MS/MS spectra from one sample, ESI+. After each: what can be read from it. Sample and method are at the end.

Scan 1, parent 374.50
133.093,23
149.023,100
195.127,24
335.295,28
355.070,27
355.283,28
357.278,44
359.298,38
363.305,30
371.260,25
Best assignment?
Reads as siloxane background ion. A better scan would help confirm this. tR 21.2 min.

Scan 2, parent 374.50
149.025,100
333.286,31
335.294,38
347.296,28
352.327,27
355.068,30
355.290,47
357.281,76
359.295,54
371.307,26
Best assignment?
Reads as siloxane background ion. A better scan would help confirm this. tR 21.2 min.

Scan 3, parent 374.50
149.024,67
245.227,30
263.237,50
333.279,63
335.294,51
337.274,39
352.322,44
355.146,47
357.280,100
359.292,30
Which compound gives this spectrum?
Reads as siloxane background ion. A better scan would help confirm this. tR 21.0 min.

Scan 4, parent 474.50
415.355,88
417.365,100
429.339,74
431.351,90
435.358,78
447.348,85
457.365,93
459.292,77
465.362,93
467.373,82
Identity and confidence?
Reads as siloxane background ion. A better scan would help confirm this. tR 21.1 min.

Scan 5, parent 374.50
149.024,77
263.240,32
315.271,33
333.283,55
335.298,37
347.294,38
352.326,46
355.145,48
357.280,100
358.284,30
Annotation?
Reads as siloxane background ion. A better scan would help confirm this. tR 21.0 min.

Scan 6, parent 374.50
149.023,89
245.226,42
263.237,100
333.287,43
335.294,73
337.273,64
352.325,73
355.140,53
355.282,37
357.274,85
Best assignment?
Reads as siloxane background ion. A better scan would help confirm this. tR 21.0 min.

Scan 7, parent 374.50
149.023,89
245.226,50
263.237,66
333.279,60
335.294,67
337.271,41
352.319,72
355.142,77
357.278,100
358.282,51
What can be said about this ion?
Reads as siloxane background ion. A better scan would help confirm this. tR 21.0 min.

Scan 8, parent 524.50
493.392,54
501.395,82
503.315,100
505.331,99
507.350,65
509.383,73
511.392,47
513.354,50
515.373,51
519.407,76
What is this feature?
Reads as siloxane background ion. A better scan would help confirm this. tR 21.0 min.

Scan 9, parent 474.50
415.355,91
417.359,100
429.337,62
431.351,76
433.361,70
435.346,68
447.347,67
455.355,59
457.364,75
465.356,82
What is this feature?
Reads as siloxane background ion. A better scan would help confirm this. tR 21.2 min.

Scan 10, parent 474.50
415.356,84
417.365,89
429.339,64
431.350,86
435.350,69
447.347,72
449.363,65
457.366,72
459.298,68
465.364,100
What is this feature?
Reads as siloxane background ion. A better scan would help confirm this. tR 21.2 min.

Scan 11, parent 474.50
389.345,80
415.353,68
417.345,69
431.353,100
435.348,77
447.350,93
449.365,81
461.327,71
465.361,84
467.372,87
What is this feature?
Reads as siloxane background ion. A better scan would help confirm this. tR 21.1 min.

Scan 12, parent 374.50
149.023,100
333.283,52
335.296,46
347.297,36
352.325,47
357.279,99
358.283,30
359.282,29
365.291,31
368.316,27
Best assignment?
Reads as siloxane background ion. A better scan would help confirm this. tR 21.1 min.

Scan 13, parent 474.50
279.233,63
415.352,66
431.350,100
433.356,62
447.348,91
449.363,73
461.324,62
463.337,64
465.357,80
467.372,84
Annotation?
Reads as siloxane background ion. A better scan would help confirm this. tR 21.0 min.

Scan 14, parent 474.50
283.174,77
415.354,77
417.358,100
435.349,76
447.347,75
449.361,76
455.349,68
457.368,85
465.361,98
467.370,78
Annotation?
Reads as siloxane background ion. A better scan would help confirm this. tR 21.2 min.

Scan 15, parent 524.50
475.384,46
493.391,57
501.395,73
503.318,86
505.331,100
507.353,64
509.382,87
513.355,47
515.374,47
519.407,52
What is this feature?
Reads as siloxane background ion. A better scan would help confirm this. tR 21.0 min.

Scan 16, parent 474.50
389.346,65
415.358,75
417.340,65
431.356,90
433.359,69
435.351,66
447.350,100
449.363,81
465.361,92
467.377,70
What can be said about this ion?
Reads as siloxane background ion. A better scan would help confirm this. tR 21.0 min.

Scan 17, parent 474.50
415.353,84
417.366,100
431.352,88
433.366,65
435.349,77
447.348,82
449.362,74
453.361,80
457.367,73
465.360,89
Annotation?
Reads as siloxane background ion. A better scan would help confirm this. tR 21.1 min.

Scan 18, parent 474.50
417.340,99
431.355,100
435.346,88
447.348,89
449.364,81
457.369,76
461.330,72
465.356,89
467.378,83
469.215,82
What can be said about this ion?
Reads as siloxane background ion. A better scan would help confirm this. tR 21.1 min.

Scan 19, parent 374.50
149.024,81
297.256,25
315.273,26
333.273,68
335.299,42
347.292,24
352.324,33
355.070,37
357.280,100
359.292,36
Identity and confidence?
Reads as siloxane background ion. A better scan would help confirm this. tR 21.1 min.

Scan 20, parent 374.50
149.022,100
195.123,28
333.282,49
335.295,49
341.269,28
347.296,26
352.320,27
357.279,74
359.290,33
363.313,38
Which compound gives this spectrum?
Reads as siloxane background ion. A better scan would help confirm this. tR 21.2 min.

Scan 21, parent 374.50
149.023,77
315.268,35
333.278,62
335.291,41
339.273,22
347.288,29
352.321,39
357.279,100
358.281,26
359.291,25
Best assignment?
Reads as siloxane background ion. A better scan would help confirm this. tR 21.1 min.

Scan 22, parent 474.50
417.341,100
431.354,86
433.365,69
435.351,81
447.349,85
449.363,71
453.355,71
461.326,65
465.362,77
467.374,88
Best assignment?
Reads as siloxane background ion. A better scan would help confirm this. tR 21.1 min.

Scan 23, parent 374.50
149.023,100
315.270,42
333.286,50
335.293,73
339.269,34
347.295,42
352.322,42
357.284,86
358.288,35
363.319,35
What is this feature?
Reads as siloxane background ion. A better scan would help confirm this. tR 21.1 min.

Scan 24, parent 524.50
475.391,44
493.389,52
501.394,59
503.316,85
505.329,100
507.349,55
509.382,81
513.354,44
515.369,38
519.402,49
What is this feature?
Reads as siloxane background ion. A better scan would help confirm this. tR 21.0 min.

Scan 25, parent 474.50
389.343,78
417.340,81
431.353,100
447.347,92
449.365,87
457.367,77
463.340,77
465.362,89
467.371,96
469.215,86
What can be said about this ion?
Reads as siloxane background ion. A better scan would help confirm this. tR 21.0 min.

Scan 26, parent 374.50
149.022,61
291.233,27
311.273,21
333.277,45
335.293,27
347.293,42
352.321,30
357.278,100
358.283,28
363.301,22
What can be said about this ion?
Reads as siloxane background ion. A better scan would help confirm this. tR 21.1 min.

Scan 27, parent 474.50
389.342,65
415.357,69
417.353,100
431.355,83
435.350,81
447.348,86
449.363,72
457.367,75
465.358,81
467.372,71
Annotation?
Reads as siloxane background ion. A better scan would help confirm this. tR 21.1 min.

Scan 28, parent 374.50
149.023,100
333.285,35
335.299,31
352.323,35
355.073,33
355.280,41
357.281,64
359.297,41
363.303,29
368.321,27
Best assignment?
Reads as siloxane background ion. A better scan would help confirm this. tR 21.2 min.

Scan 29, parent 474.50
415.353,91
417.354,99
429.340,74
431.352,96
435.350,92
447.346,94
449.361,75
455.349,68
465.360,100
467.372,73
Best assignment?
Reads as siloxane background ion. A better scan would help confirm this. tR 21.1 min.

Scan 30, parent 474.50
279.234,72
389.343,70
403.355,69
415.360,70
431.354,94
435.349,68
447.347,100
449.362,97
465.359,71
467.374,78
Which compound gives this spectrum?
Reads as siloxane background ion. A better scan would help confirm this. tR 21.0 min.

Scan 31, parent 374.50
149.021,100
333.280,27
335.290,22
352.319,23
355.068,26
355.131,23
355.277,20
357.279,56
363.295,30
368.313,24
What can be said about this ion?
Reads as siloxane background ion. A better scan would help confirm this. tR 21.2 min.

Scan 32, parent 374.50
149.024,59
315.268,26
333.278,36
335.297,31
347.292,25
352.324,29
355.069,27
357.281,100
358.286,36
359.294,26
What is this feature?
Reads as siloxane background ion. A better scan would help confirm this. tR 21.1 min.

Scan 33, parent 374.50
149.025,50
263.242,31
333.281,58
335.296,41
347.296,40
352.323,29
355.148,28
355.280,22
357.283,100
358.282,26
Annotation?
Reads as siloxane background ion. A better scan would help confirm this. tR 21.1 min.

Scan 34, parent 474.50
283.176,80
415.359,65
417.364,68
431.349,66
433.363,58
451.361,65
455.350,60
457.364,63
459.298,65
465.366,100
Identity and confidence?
Reads as siloxane background ion. A better scan would help confirm this. tR 21.2 min.

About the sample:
Species: Homo sapiens
MS platform: TripleTOF 5600+
Study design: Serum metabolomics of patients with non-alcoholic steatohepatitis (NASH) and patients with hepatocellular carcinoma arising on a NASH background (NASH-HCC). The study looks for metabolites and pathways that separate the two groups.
Sample: material: serum; method: SWATH positive mode; clinical group: NASH with hepatocellular carcinoma
Title: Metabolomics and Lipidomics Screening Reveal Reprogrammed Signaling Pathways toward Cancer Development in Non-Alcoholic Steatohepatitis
Tags: NASH, HCC, Cancer, Metabolomics
Accession: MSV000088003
